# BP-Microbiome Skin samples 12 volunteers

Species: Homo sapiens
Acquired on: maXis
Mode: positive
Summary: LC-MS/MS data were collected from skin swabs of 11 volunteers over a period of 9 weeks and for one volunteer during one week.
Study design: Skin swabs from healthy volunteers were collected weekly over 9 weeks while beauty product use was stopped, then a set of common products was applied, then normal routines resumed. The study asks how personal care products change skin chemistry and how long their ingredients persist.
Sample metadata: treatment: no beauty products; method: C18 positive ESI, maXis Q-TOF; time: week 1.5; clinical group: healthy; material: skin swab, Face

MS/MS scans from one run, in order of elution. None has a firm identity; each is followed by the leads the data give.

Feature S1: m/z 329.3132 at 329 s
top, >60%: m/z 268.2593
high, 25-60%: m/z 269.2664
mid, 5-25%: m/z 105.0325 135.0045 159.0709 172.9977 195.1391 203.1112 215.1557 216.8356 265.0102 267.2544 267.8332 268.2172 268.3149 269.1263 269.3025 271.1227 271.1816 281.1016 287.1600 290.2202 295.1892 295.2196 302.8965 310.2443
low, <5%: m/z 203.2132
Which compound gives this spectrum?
The ion is C19H41N2O2+. This scan alone may not settle the call. Much of the strong signal is not assigned to this ion.

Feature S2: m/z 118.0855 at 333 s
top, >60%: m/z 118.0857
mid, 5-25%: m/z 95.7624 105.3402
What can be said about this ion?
Ion formula probably C5H12NO2+. This scan alone may not settle the call.

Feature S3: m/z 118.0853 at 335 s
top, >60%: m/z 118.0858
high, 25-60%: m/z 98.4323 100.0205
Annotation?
Ion formula probably C5H12NO2+. This scan alone may not settle the call.
